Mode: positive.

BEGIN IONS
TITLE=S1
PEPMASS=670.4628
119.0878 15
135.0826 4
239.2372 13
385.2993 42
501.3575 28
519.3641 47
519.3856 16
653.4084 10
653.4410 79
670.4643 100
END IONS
Tentative composition C40H64NO7+. Confidence 0.62. It comes off at 5.1 min.
Annotated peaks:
- 670.4643 C40H64NO7+ (precursor)
- 653.4410 C40H61O7+
- 519.3856 C35H51O3+
- 501.3575 C31H49O5+
- 239.2372 C16H31O+

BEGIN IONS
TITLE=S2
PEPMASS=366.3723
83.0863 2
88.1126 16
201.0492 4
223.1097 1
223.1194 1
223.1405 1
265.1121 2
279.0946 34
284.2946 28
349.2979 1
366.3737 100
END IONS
Composition C24H48NO+; not identified further. Confidence 0.99. It comes off at 5.1 min.
Annotated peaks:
- 366.3737 C24H48NO+ (precursor)
- 284.2946 C18H38NO+
- 88.1126 C5H14N+
- 83.0863 C6H11+

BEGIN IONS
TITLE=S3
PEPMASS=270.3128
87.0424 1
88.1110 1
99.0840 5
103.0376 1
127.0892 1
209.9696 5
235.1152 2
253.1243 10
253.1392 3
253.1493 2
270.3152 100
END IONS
Tentative composition C18H40N+. This scan alone may not settle the call. It comes off at 5.2 min.

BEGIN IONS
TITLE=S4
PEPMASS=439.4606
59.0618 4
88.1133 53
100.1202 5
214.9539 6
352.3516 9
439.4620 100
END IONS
Tentative composition C28H59N2O+. This scan alone may not settle the call. Confidence 0.85. It comes off at 5.2 min.
Annotated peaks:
- 439.4620 C28H59N2O+ (precursor)
- 88.1133 C5H14N+

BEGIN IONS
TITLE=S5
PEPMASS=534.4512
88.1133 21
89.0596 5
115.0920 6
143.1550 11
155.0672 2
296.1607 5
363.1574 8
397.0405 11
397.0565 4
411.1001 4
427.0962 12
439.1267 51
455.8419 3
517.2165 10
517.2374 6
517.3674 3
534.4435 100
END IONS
Fragments with one fitting formula: 143.1550 C8H19N2+, 89.0596 C4H9O2+, 88.1133 C5H14N+. No confident formula. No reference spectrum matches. It comes off at 5.4 min.

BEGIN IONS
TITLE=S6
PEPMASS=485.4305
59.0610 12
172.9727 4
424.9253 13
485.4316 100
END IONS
Tentative composition C28H57N2O4+. Another ion of the same compound would help confirm this. It comes off at 5.5 min.

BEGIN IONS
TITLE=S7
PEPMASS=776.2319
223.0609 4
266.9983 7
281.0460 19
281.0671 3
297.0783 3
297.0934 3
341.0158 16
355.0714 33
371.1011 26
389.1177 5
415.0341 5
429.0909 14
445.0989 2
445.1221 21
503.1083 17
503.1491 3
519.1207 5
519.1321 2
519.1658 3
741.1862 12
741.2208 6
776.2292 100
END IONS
Likely siloxane background ion. Confidence 0.95. It comes off at 5.5 min.

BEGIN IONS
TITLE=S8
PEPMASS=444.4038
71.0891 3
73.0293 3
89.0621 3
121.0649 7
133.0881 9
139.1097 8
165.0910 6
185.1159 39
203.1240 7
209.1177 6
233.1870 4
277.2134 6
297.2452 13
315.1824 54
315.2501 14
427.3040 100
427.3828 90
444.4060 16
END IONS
Tentative composition C26H54NO4+. Another ion of the same compound would help confirm this. It comes off at 5.6 min.

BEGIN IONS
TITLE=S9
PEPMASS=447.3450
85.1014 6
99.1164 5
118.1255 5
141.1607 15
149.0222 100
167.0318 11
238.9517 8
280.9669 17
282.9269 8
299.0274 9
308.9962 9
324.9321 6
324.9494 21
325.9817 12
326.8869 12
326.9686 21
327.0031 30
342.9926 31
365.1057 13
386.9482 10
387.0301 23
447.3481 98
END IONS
C28H47O4+; most likely C28H46O4 as [M+H]+. No structure assigned. It comes off at 5.6 min.

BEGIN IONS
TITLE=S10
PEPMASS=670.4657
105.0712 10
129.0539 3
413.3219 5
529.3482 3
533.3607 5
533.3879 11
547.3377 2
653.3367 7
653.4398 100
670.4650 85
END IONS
Tentatively CCCCCCCCCCCCCCCCCC(=O)OCC(O)C1OC(c2ccc(C)cc2)OC2COC(c3ccc(C)cc3)OC21 or a related isomer (C40H60O7, [M+NH4]+). Confidence 0.58. It comes off at 5.6 min.
Ranked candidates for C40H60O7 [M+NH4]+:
- CCCCCCCCCCCCCCCCCC(=O)OCC(O)C1OC(c2ccc(C)cc2)OC2COC(c3ccc(C)cc3)OC21, p=58%
- something else, p=42%
Annotated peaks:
- 670.4650 C40H64NO7+ (precursor)
- 653.4398 C40H61O7+
- 105.0712 C8H9+

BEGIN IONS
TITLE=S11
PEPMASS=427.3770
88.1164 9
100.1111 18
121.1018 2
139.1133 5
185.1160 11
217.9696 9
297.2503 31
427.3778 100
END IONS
Composition C26H51O4+; not identified further. This scan alone may not settle the call. It comes off at 5.7 min.

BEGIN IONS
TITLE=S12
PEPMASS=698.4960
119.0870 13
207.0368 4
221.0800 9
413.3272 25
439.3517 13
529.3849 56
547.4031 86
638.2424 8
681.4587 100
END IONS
Formula candidates: C35H73NO10P+ 0.19. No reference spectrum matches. It comes off at 5.9 min.

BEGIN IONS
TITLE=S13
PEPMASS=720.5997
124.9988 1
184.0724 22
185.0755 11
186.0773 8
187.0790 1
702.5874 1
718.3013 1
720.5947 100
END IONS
Formula candidates: C39H83N3O6P+ 0.50. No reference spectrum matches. It comes off at 6.1 min.

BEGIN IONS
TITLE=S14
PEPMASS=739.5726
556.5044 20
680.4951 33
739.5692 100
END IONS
C40H81N2NaO6P+; most likely C40H81N2O6P as [M+Na]+. No structure assigned. Likely class: Sphingolipids. Confidence 0.89. It comes off at 6.1 min.
Annotated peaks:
- 739.5692 C40H81N2NaO6P+ (precursor)
- 680.4951 C37H72NNaO6P+

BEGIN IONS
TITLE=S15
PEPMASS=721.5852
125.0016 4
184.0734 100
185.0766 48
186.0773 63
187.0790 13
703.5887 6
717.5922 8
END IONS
C39H82N2O7P+; most likely C39H81N2O7P as [M+H]+. No structure assigned. Confidence 0.70. It comes off at 6.2 min.
Annotated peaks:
- 186.0773 C8H12NO4+
- 184.0734 C5H15NO4P+

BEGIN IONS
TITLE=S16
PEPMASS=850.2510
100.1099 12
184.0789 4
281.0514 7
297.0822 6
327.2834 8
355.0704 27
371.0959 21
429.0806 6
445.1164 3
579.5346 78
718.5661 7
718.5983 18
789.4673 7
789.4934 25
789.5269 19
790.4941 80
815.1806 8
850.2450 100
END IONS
Likely siloxane background ion. This scan alone may not settle the call. Confidence 0.93. It comes off at 6.2 min.

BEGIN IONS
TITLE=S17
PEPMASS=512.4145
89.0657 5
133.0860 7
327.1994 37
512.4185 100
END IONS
C26H58NO8+; most likely C26H54O8 as [M+NH4]+. No structure assigned. Likely class: Organooxygen compounds. Confidence 0.73. It comes off at 6.4 min.
Ranked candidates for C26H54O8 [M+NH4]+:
- Dodecylheptaglycol, CCCCCCCCCCCCOCCOCCOCCOCCOCCOCCOCCO, p=15%
- CCCCCCCCCCC(C)OCCOCCOCCOCCOCCOCCOCCO (in silico), p=4%
- something else, p=81%
Annotated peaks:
- 512.4185 C26H58NO8+ (precursor)
- 327.1994 C14H31O8+
- 133.0860 C6H13O3+

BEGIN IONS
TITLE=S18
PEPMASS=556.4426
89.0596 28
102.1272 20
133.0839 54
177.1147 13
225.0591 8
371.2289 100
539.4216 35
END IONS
Fragments with one fitting formula: 102.1272 C6H16N+, 89.0596 C4H9O2+. No confident formula. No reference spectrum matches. It comes off at 6.4 min.

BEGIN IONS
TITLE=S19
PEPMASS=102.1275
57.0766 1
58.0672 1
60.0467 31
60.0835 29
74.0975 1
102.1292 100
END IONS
Tentative composition C6H16N+. It comes off at 6.4 min.

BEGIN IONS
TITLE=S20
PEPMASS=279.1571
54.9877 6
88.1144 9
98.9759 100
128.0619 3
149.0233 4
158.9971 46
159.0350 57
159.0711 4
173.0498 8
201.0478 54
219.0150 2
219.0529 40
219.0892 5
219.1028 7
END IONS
Reads as calcium adduct ion (CaC10H27N2O4+). Confidence 0.73. It comes off at 6.4 min.

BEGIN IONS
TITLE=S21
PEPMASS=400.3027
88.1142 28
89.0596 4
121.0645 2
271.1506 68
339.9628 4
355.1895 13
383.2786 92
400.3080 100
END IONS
Tentative composition C22H42NO5+. This scan alone may not settle the call. It comes off at 6.5 min.

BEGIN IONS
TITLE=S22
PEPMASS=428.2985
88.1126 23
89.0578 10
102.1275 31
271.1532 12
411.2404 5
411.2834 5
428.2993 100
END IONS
Fragments with one fitting formula: 102.1275 C6H16N+, 88.1126 C5H14N+. No confident formula. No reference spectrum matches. It comes off at 6.5 min.

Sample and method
This injection: method: QTOF positive mode; material: lipid standards; run type: standard
Study: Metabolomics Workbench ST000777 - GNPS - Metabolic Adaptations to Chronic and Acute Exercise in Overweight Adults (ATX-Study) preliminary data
